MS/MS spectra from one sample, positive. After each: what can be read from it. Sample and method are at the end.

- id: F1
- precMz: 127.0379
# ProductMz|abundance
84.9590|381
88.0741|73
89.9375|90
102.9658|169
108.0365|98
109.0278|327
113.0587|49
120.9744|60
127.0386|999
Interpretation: Reads as inorganic or metal-containing ion. (p = 0.80). Retention time: 1.9 min.

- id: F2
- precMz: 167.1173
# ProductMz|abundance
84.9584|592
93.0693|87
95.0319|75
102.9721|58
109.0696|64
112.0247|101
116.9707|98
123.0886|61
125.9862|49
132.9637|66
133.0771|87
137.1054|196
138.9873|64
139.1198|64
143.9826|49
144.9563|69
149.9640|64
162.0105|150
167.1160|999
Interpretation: Ion formula probably C9H15N2O+. A better scan would help confirm this. Retention time: 2.2 min.

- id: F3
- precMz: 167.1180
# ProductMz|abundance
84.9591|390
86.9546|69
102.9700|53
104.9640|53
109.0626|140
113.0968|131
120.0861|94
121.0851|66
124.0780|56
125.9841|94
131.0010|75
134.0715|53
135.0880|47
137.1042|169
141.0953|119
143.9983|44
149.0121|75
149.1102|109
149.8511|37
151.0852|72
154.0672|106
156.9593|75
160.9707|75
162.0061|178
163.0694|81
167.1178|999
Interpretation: The ion is C9H15N2O+. A better scan would help confirm this. Retention time: 2.1 min.

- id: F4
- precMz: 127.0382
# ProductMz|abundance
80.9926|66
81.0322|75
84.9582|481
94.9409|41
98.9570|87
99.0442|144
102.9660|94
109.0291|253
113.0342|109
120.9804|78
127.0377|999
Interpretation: The ion is C6H7O3+. Retention time: 2.0 min.

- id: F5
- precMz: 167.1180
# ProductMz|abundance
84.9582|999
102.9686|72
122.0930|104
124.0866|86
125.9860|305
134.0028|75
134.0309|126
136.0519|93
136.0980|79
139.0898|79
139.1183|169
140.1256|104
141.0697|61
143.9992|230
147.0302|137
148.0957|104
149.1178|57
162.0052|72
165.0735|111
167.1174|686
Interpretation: Ion formula probably C9H15N2O+. A better scan would help confirm this. Much of the strong signal is not assigned to this ion. Retention time: 2.0 min.

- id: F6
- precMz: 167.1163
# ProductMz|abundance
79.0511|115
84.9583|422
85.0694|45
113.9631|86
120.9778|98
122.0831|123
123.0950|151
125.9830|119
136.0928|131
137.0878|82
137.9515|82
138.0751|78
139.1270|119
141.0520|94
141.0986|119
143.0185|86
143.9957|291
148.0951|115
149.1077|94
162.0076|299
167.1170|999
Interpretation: Ion formula probably C9H15N2O+. A better scan would help confirm this. Much of the strong signal is not assigned to this ion. Retention time: 2.1 min.

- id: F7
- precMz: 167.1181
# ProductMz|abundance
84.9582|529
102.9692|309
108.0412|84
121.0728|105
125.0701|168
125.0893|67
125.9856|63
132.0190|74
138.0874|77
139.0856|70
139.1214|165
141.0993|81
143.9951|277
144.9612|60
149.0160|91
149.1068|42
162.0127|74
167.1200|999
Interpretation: Neutral losses: C2H4 to 139.0856, C3H6 to 125.0701. Retention time: 1.9 min.

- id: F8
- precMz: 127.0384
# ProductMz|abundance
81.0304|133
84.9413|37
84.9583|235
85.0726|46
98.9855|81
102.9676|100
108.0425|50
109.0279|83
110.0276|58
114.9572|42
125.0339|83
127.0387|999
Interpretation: Ion formula probably C6H7O3+. A better scan would help confirm this. Retention time: 1.9 min.

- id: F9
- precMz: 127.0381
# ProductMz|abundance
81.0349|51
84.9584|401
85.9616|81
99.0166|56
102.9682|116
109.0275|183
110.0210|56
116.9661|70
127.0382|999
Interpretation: The ion is C6H7O3+. Retention time: 1.9 min.

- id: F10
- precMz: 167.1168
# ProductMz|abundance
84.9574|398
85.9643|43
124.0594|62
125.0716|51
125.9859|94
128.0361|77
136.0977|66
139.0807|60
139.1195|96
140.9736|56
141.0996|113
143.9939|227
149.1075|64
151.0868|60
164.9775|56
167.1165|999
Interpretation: Ion formula probably C9H15N2O+. A better scan would help confirm this. Retention time: 2.1 min.

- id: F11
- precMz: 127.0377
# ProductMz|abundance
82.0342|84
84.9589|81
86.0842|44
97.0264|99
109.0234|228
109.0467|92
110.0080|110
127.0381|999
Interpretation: Ion formula probably C6H7O3+. A better scan would help confirm this. Retention time: 2.1 min.

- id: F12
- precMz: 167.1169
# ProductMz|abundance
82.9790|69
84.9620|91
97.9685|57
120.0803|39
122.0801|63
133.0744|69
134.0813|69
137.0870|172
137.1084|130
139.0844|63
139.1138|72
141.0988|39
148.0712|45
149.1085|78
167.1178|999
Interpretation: Ion formula probably C9H15N2O+. A better scan would help confirm this. Retention time: 2.2 min.

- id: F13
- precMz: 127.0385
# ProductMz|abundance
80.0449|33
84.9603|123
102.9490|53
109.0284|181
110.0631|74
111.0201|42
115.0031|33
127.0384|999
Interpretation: Ion formula probably C6H7O3+. Retention time: 1.8 min.

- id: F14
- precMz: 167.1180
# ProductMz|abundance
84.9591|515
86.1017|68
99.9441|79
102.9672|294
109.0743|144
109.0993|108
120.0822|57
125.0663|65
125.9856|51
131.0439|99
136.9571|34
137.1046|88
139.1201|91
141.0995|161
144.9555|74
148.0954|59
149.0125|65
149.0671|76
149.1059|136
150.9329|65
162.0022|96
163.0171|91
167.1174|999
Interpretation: Ion formula probably C9H15N2O+. A better scan would help confirm this. Retention time: 1.9 min.

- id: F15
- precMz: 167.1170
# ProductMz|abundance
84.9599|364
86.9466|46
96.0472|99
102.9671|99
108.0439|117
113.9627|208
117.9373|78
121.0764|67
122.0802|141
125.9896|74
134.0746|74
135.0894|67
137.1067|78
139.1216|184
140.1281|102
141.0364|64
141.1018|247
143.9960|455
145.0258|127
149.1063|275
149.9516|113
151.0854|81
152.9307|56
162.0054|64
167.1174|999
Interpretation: Ion formula probably C9H15N2O+. A better scan would help confirm this. Retention time: 2.1 min.

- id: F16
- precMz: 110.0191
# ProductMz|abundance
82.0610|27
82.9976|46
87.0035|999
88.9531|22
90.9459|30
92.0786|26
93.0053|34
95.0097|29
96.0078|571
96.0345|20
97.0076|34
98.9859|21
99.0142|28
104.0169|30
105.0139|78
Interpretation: Likely magnesium adduct ion: MgC2H7O2Na+. A better scan would help confirm this. (p = 0.80). Retention time: 2.2 min.

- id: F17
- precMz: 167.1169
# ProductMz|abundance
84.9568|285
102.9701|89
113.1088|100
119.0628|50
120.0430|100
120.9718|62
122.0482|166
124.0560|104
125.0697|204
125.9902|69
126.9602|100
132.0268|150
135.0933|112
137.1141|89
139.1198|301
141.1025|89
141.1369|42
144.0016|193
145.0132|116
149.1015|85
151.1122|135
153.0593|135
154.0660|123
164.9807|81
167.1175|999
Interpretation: Neutral losses: C3H6 to 125.0697. Retention time: 2.2 min.

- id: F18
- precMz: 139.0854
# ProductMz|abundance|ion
88.9518|26|
95.0601|29|C5H7N2+ (C2H4O lost)
96.0568|31|
98.0592|37|C5H8NO+ (C2H3N lost)
108.0667|109|
109.0756|292|C6H9N2+ (CH2O lost)
110.0656|39|
117.9332|22|
121.0253|52|
121.0753|287|C7H9N2+ (H2O lost)
122.0803|86|
128.0388|54|
128.9631|41|
139.0861|999|C7H11N2O+ precursor
Interpretation: Ion C7H11N2O+, likely [M+H]+ of C7H10N2O; structure open. (p = 0.82). Retention time: 2.2 min.

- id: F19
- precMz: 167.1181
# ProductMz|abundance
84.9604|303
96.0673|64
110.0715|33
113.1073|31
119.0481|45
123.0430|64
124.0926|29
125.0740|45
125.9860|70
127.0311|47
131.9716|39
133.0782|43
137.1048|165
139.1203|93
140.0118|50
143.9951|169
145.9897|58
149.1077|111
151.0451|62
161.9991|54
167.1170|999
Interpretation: The ion is C9H15N2O+. A better scan would help confirm this. Retention time: 2.0 min.

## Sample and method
Instrument: maXis 4G
Run type: blank
Study: AMG Bloom Attack
